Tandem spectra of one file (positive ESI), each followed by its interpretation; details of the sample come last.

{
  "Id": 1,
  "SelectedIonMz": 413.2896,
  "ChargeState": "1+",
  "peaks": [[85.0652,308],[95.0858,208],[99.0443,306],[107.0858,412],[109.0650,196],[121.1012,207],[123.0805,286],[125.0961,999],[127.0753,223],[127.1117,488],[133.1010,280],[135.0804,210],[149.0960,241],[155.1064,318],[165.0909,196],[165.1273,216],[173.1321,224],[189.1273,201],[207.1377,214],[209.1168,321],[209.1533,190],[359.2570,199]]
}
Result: Likely formula C23H40O6 ([M+H]+, ion C23H41O6+). Estimated probability 0.75. Eluted at 3.3 min.
Peak assignments: m/z 85.0652 C5H9O+; m/z 95.0858 C7H11+; m/z 99.0443 C5H7O2+; m/z 107.0858 C8H11+; m/z 109.0650 C7H9O+; m/z 121.1012 C9H13+; m/z 123.0805 C8H11O+; m/z 125.0961 C8H13O+; m/z 127.0753 C7H11O2+; m/z 127.1117 C8H15O+; m/z 133.1010 C10H13+; m/z 135.0804 C9H11O+; m/z 149.0960 C10H13O+; m/z 155.1064 C9H15O2+; m/z 165.0909 C10H13O2+; m/z 165.1273 C11H17O+; m/z 173.1321 C13H17+; m/z 189.1273 C13H17O+; m/z 207.1377 C13H19O2+; m/z 209.1168 C12H17O3+; m/z 209.1533 C13H21O2+

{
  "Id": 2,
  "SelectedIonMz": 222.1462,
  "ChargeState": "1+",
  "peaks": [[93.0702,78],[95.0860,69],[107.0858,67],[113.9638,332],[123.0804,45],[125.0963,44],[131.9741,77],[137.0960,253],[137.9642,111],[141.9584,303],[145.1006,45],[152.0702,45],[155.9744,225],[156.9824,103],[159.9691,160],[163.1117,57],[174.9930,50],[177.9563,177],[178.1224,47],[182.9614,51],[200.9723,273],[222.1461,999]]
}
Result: Likely inorganic or metal-containing ion. A better scan would help confirm this. Estimated probability 0.78. Eluted at 3.5 min.

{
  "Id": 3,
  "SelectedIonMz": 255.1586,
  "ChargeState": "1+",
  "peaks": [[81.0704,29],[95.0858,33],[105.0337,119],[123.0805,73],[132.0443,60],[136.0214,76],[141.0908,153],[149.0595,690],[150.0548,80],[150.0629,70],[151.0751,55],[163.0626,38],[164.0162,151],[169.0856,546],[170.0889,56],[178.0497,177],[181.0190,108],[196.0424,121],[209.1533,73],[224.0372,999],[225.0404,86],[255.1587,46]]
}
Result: The ion is C14H23O4+. A better scan would help confirm this. Much of the strong signal is not assigned to this ion. Eluted at 3.3 min.

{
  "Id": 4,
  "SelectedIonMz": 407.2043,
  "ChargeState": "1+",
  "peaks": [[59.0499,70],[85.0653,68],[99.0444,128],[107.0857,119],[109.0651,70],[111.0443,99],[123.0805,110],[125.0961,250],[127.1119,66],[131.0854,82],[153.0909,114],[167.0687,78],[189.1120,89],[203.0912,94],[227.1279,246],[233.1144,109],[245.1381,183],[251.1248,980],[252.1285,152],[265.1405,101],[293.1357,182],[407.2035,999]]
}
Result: Likely formula C20H32O7 ([M+Na]+, ion C20H32NaO7+). Estimated probability 0.77. Eluted at 3.5 min.
Peak assignments: m/z 59.0499 C3H7O+; m/z 85.0653 C5H9O+; m/z 99.0444 C5H7O2+; m/z 107.0857 C8H11+; m/z 109.0651 C7H9O+; m/z 111.0443 C6H7O2+; m/z 123.0805 C8H11O+; m/z 125.0961 C8H13O+; m/z 127.1119 C8H15O+; m/z 131.0854 C10H11+; m/z 153.0909 C9H13O2+; m/z 167.0687 C7H12NaO3+; m/z 189.1120 C9H17O4+; m/z 203.0912 C9H15O5+; m/z 227.1279 C12H19O4+ (loss of C8H13NaO3); m/z 233.1144 C12H18NaO3+ (loss of C8H14O4); m/z 245.1381 C12H21O5+ (loss of C8H11NaO2); m/z 251.1248 C12H20NaO4+ (loss of C8H12O3); m/z 265.1405 C13H22NaO4+ (loss of C7H10O3); m/z 293.1357 C14H22NaO5+ (loss of C6H10O2); m/z 407.2035 C20H32NaO7+ precursor

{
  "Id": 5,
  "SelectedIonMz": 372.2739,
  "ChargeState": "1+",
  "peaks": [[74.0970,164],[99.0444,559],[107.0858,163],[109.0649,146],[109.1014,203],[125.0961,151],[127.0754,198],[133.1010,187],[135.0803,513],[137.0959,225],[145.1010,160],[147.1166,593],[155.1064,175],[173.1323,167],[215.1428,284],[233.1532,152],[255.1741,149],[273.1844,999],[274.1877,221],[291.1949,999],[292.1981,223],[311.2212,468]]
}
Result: Likely formula C20H34O5 ([M+NH4]+, ion C20H38NO5+). Estimated probability 0.85. Eluted at 3.4 min.
Peak assignments: m/z 99.0444 C5H7O2+; m/z 107.0858 C8H11+; m/z 109.0649 C7H9O+; m/z 109.1014 C8H13+; m/z 125.0961 C8H13O+; m/z 127.0754 C7H11O2+; m/z 133.1010 C10H13+; m/z 135.0803 C9H11O+; m/z 137.0959 C9H13O+; m/z 145.1010 C11H13+; m/z 147.1166 C11H15+; m/z 155.1064 C9H15O2+; m/z 173.1323 C13H17+ (loss of C7H21NO5); m/z 255.1741 C18H23O+ (loss of C2H15NO4); m/z 273.1844 C18H25O2+ (loss of C2H13NO3); m/z 291.1949 C18H27O3+ (loss of C2H11NO2); m/z 311.2212 C18H31O4+ (loss of C2H7NO)

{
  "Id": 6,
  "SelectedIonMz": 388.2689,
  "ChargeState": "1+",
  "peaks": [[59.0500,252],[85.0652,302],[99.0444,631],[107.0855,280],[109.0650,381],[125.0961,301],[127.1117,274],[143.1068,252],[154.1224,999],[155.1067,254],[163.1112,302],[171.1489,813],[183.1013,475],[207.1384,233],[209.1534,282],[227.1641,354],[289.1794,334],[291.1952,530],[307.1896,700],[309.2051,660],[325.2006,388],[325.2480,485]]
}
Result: Best ion formula, uncertain: C20H38NO6+. A better scan would help confirm this. Estimated probability 0.70. Eluted at 3.3 min.
Peak assignments: m/z 59.0500 C3H7O+; m/z 85.0652 C5H9O+; m/z 99.0444 C5H7O2+; m/z 107.0855 C8H11+; m/z 109.0650 C7H9O+; m/z 125.0961 C8H13O+; m/z 127.1117 C8H15O+; m/z 143.1068 C8H15O2+; m/z 154.1224 C9H16NO+; m/z 155.1067 C9H15O2+; m/z 163.1112 C11H15O+; m/z 183.1013 C10H15O3+; m/z 207.1384 C13H19O2+ (loss of C7H19NO4); m/z 209.1534 C13H21O2+ (loss of C7H17NO4); m/z 227.1641 C13H23O3+ (loss of C7H15NO3); m/z 289.1794 C18H25O3+ (loss of C2H13NO3); m/z 291.1952 C18H27O3+ (loss of C2H11NO3); m/z 325.2006 C18H29O5+ (loss of C2H9NO)

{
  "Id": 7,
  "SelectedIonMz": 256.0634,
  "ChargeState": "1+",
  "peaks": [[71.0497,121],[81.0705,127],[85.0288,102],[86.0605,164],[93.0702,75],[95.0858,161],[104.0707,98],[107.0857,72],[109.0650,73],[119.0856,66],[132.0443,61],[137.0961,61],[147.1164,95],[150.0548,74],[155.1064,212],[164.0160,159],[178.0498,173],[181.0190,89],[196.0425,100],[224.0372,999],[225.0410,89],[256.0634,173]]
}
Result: Likely formula C11H13NO4S ([M+H]+, ion C11H14NO4S+). Estimated probability 0.86. Eluted at 3.3 min.
Peak assignments: m/z 71.0497 C4H7O+ (loss of C7H7NO3S); m/z 81.0705 C6H9+ (loss of C5H5NO4S); m/z 85.0288 C4H5O2+ (loss of C7H9NO2S); m/z 86.0605 C4H8NO+ (loss of C7H6O3S); m/z 93.0702 C7H9+ (loss of C4H5NO4S); m/z 95.0858 C7H11+ (loss of C4H3NO4S); m/z 104.0707 C4H10NO2+ (loss of C7H4O2S); m/z 107.0857 C8H11+ (loss of C3H3NO4S); m/z 109.0650 C7H9O+ (loss of C4H5NO3S); m/z 119.0856 C9H11+ (loss of C2H3NO4S); m/z 132.0443 C8H6NO+ (loss of C3H8O3S); m/z 137.0961 C9H13O+ (loss of C2HNO3S); m/z 150.0548 C8H8NO2+ (loss of C3H6O2S); m/z 164.0160 C8H6NOS+ (loss of C3H8O3); m/z 178.0498 C9H8NO3+ (loss of C2H6OS); m/z 196.0425 C9H10NO2S+ (loss of C2H4O2); m/z 224.0372 C10H10NO3S+ (loss of CH4O); m/z 256.0634 C11H14NO4S+ precursor

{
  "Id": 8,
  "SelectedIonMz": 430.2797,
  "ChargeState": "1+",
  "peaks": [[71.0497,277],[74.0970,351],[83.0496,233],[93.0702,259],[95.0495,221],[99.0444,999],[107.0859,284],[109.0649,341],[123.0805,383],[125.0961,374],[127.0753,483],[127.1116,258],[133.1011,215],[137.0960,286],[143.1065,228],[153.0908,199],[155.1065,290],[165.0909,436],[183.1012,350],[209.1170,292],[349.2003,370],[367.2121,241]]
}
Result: Formula candidates: C22H40NO7+ (score 0.54, explains 80%). If C22H40NO7+: main product ions: 367.2121 C20H31O6+, 209.1170 C12H17O3+, 183.1012 C10H15O3+, 165.0909 C10H13O2+, 155.1065 C9H15O2+, 153.0908 C9H13O2+, 143.1065 C8H15O2+, 137.0960 C9H13O+, 133.1011 C10H13+, 127.1116 C8H15O+, 127.0753 C7H11O2+, 125.0961 C8H13O+, 123.0805 C8H11O+, 109.0649 C7H9O+, 107.0859 C8H11+, 99.0444 C5H7O2+, 95.0495 C6H7O+, 93.0702 C7H9+, 83.0496 C5H7O+, 71.0497 C4H7O+. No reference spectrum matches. Eluted at 3.5 min.

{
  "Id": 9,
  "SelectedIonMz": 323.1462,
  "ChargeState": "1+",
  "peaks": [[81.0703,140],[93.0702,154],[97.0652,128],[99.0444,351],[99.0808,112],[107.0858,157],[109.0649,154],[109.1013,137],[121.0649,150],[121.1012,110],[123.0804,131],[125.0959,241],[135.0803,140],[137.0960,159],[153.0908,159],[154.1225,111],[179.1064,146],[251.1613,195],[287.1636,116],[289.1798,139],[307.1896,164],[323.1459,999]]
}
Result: Best ion formula, uncertain: C15H24NaO6+. A better scan would help confirm this. Estimated probability 0.80. Eluted at 3.4 min.
Peak assignments: m/z 81.0703 C6H9+; m/z 93.0702 C7H9+; m/z 97.0652 C6H9O+; m/z 99.0444 C5H7O2+; m/z 99.0808 C6H11O+; m/z 107.0858 C8H11+; m/z 109.0649 C7H9O+; m/z 109.1013 C8H13+; m/z 121.0649 C8H9O+; m/z 121.1012 C9H13+; m/z 123.0804 C8H11O+; m/z 125.0959 C8H13O+ (loss of C7H11NaO5); m/z 135.0803 C9H11O+ (loss of C6H13NaO5); m/z 137.0960 C9H13O+ (loss of C6H11NaO5); m/z 153.0908 C9H13O2+ (loss of C6H11NaO4); m/z 179.1064 C11H15O2+ (loss of C4H9NaO4); m/z 251.1613 C13H24NaO3+ (loss of C2O3); m/z 323.1459 C15H24NaO6+ precursor

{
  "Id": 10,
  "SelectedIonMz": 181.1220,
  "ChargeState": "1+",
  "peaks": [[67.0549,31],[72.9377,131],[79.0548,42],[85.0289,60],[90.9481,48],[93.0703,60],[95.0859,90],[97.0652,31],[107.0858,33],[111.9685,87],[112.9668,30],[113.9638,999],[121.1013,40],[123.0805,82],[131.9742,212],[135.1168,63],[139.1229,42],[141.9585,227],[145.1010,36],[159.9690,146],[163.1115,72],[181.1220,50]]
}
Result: The ion is C11H17O2+. This ion alone may not settle the call. Much of the strong signal is not assigned to this ion. Eluted at 3.5 min.

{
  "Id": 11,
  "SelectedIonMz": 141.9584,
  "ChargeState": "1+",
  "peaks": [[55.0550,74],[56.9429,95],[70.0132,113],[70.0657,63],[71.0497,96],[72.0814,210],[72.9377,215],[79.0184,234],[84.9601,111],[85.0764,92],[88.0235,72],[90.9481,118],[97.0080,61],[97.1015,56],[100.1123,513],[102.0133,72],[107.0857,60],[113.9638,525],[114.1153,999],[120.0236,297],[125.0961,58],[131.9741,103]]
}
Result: Reads as iron adduct ion (FeC3H4NO2+). Estimated probability 0.97. Eluted at 3.4 min.

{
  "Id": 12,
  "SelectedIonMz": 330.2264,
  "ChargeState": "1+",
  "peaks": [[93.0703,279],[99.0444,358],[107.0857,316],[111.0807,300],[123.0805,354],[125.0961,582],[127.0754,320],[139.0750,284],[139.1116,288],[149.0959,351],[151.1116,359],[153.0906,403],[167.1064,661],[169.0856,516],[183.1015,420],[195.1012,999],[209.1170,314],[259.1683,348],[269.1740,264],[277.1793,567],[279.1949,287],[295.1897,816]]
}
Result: Best ion formula, uncertain: C17H32NO5+. Estimated probability 0.63. Eluted at 3.4 min.
Peak assignments: m/z 93.0703 C7H9+; m/z 99.0444 C5H7O2+; m/z 107.0857 C8H11+; m/z 111.0807 C7H11O+; m/z 123.0805 C8H11O+; m/z 125.0961 C8H13O+; m/z 127.0754 C7H11O2+; m/z 139.0750 C8H11O2+ (loss of C9H21NO3); m/z 139.1116 C9H15O+ (loss of C8H17NO4); m/z 149.0959 C10H13O+ (loss of C7H19NO4); m/z 151.1116 C10H15O+ (loss of C7H17NO4); m/z 153.0906 C9H13O2+ (loss of C8H19NO3); m/z 167.1064 C10H15O2+ (loss of C7H17NO3); m/z 169.0856 C9H13O3+ (loss of C8H19NO2); m/z 183.1015 C10H15O3+ (loss of C7H17NO2); m/z 277.1793 C17H25O3+ (loss of 2 H2O + NH3); m/z 295.1897 C17H27O4+ (loss of H2O + NH3)

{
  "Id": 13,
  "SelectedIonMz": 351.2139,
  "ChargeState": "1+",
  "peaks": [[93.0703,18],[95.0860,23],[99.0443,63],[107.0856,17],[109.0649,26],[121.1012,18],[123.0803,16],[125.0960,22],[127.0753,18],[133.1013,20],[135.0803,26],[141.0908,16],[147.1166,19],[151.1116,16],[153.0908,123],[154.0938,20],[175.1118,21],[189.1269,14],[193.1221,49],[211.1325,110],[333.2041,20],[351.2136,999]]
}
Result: Best ion formula, uncertain: C18H32NaO5+. This ion alone may not settle the call. Estimated probability 0.77. Eluted at 3.5 min.
Peak assignments: m/z 93.0703 C7H9+; m/z 95.0860 C7H11+; m/z 99.0443 C5H7O2+; m/z 107.0856 C8H11+; m/z 109.0649 C7H9O+; m/z 121.1012 C9H13+; m/z 123.0803 C8H11O+; m/z 125.0960 C8H13O+; m/z 127.0753 C7H11O2+; m/z 133.1013 C10H13+; m/z 135.0803 C9H11O+; m/z 141.0908 C8H13O2+; m/z 147.1166 C11H15+; m/z 151.1116 C10H15O+; m/z 153.0908 C9H13O2+ (loss of C9H19NaO3); m/z 175.1118 C12H15O+ (loss of C6H17NaO4); m/z 189.1269 C13H17O+ (loss of C5H15NaO4); m/z 193.1221 C12H17O2+ (loss of C6H15NaO3); m/z 211.1325 C12H19O3+ (loss of C6H13NaO2); m/z 333.2041 C18H30NaO4+ (loss of H2O); m/z 351.2136 C18H32NaO5+ precursor

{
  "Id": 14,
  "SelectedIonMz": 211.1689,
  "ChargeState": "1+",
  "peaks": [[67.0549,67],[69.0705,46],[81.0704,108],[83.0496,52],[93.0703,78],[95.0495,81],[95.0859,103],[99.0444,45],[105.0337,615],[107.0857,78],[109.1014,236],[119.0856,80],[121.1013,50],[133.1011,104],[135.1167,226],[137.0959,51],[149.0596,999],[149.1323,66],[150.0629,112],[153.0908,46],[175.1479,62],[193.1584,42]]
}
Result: Likely formula C13H22O2 ([M+H]+, ion C13H23O2+). Eluted at 3.4 min.

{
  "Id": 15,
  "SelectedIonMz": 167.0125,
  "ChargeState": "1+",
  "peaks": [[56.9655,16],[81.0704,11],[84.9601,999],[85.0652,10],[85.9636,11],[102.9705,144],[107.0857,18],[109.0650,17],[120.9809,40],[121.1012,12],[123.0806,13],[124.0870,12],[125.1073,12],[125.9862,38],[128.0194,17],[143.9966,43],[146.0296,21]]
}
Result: Likely inorganic or metal-containing ion. Estimated probability 0.80. Eluted at 3.3 min.

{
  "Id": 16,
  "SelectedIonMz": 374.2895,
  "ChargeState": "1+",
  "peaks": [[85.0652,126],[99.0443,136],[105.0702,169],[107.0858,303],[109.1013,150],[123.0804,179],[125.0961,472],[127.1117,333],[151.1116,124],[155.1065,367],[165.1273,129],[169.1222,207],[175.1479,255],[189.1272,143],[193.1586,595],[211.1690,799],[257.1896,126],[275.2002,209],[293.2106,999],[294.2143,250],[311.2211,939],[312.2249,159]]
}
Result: Likely formula C20H36O5 ([M+NH4]+, ion C20H40NO5+). A better scan would help confirm this. Estimated probability 0.71. Eluted at 3.6 min.
Peak assignments: m/z 85.0652 C5H9O+; m/z 99.0443 C5H7O2+; m/z 105.0702 C8H9+; m/z 107.0858 C8H11+; m/z 109.1013 C8H13+; m/z 123.0804 C8H11O+; m/z 125.0961 C8H13O+; m/z 127.1117 C8H15O+; m/z 151.1116 C10H15O+; m/z 155.1065 C9H15O2+; m/z 165.1273 C11H17O+; m/z 169.1222 C10H17O2+; m/z 175.1479 C13H19+ (loss of C7H21NO5); m/z 189.1272 C13H17O+ (loss of C7H23NO4); m/z 193.1586 C13H21O+ (loss of C7H19NO4); m/z 211.1690 C13H23O2+ (loss of C7H17NO3); m/z 257.1896 C18H25O+ (loss of C2H15NO4); m/z 275.2002 C18H27O2+ (loss of C2H13NO3); m/z 293.2106 C18H29O3+ (loss of C2H11NO2); m/z 311.2211 C18H31O4+ (loss of C2H9NO)

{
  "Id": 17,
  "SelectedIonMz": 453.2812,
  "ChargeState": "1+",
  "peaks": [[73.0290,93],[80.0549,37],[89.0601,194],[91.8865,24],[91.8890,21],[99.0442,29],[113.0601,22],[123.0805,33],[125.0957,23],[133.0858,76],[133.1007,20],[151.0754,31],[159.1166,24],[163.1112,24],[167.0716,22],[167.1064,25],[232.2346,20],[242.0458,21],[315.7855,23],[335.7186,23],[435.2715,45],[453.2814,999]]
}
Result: Mass differences fit H2O to 435.2715. Low-mass fragments fit 159.1166 C12H15+, 151.0754 C9H11O2+, 133.0858 C6H13O3+, 123.0805 C8H11O+, 113.0601 C6H9O2+, 99.0442 C5H7O2+, 89.0601 C4H9O2+. Formula: undetermined. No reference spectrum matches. Eluted at 3.3 min.

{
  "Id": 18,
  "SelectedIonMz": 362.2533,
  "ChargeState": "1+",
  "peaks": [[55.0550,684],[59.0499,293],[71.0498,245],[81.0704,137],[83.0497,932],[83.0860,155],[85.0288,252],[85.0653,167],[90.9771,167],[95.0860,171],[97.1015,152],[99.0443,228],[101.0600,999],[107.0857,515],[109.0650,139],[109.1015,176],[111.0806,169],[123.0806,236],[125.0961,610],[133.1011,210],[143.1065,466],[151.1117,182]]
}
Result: Likely formula C18H32O6 ([M+NH4]+, ion C18H36NO6+). Estimated probability 0.89. Eluted at 3.5 min.
Peak assignments: m/z 55.0550 C4H7+; m/z 59.0499 C3H7O+; m/z 71.0498 C4H7O+; m/z 81.0704 C6H9+; m/z 83.0497 C5H7O+; m/z 83.0860 C6H11+; m/z 85.0288 C4H5O2+; m/z 85.0653 C5H9O+; m/z 95.0860 C7H11+; m/z 97.1015 C7H13+; m/z 99.0443 C5H7O2+; m/z 101.0600 C5H9O2+; m/z 107.0857 C8H11+; m/z 109.0650 C7H9O+; m/z 109.1015 C8H13+; m/z 111.0806 C7H11O+; m/z 123.0806 C8H11O+; m/z 125.0961 C8H13O+; m/z 133.1011 C10H13+; m/z 143.1065 C8H15O2+; m/z 151.1117 C10H15O+

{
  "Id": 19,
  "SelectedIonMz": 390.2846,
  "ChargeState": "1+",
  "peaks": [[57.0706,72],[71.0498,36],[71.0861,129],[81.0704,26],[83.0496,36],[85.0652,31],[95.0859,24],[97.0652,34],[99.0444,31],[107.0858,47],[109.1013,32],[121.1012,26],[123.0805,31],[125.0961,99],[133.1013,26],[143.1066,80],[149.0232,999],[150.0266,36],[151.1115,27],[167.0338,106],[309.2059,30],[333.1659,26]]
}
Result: Best ion formula, uncertain: C20H40NO6+. This ion alone may not settle the call. Estimated probability 0.61. Eluted at 3.5 min.
Peak assignments: m/z 57.0706 C4H9+; m/z 71.0861 C5H11+; m/z 107.0858 C8H11+; m/z 125.0961 C8H13O+; m/z 143.1066 C8H15O2+; m/z 149.0232 C8H5O3+; m/z 167.0338 C8H7O4+

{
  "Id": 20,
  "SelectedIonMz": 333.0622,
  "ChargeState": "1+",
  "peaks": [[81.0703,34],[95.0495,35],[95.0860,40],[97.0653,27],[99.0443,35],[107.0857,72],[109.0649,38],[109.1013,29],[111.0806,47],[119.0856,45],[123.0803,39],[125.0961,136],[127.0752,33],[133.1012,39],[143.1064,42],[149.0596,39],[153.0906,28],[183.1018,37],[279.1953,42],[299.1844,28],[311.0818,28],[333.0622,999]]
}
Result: Likely Sulfadimethoxine, COc1cc(NS(=O)(=O)c2ccc(N)cc2)nc(OC)n1 (C12H14N4O4S, [M+Na]+). Likely class: Benzene and substituted derivatives. This ion alone may not settle the call. Estimated probability 0.74. Eluted at 3.4 min.
Peak assignments: m/z 81.0703 C6H9+; m/z 95.0495 C6H7O+; m/z 95.0860 C7H11+; m/z 97.0653 C6H9O+; m/z 99.0443 C5H7O2+; m/z 107.0857 C8H11+; m/z 109.0649 C7H9O+; m/z 109.1013 C8H13+; m/z 111.0806 C7H11O+; m/z 119.0856 C9H11+; m/z 123.0803 C8H11O+; m/z 125.0961 C8H13O+; m/z 127.0752 C7H11O2+; m/z 133.1012 C10H13+ (loss of C2HN4NaO4S); m/z 149.0596 C9H9O2+ (loss of C3H5N4NaO2S); m/z 153.0906 C9H13O2+ (loss of C3HN4NaO2S); m/z 183.1018 C11H14NNa+•; m/z 333.0622 C12H14N4NaO4S+ precursor

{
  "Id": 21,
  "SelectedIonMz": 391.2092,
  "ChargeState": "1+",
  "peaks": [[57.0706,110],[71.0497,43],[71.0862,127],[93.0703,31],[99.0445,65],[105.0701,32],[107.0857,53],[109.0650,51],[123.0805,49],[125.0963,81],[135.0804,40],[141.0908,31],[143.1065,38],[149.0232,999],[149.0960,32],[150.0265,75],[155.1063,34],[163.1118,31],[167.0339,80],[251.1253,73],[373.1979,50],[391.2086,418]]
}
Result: Best ion formula, uncertain: C20H32NaO6+. Estimated probability 0.67. Eluted at 3.5 min.
Peak assignments: m/z 57.0706 C4H9+; m/z 71.0497 C4H7O+; m/z 71.0862 C5H11+; m/z 99.0445 C5H7O2+; m/z 107.0857 C8H11+; m/z 109.0650 C7H9O+; m/z 123.0805 C8H11O+; m/z 125.0963 C8H13O+; m/z 149.0232 C8H5O3+; m/z 167.0339 C8H7O4+; m/z 251.1253 C12H20NaO4+ (loss of C8H12O2); m/z 373.1979 C20H30NaO5+ (loss of H2O); m/z 391.2086 C20H32NaO6+ precursor

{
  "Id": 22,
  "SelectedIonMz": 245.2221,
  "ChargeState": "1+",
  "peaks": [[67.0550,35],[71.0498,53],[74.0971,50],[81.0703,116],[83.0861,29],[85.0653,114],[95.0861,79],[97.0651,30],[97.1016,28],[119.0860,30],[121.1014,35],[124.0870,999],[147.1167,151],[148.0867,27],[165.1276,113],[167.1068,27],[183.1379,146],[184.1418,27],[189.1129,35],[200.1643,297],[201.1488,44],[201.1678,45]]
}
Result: Mass differences fit C2H7N to 200.1643. Low-mass fragments fit 85.0653 C5H9O+. Formula: undetermined. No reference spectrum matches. Eluted at 3.5 min.

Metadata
Organism: Homo sapiens
Instrument: Q Exactive
Study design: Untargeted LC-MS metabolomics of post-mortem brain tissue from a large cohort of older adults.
This injection: material: brain tissue
Project: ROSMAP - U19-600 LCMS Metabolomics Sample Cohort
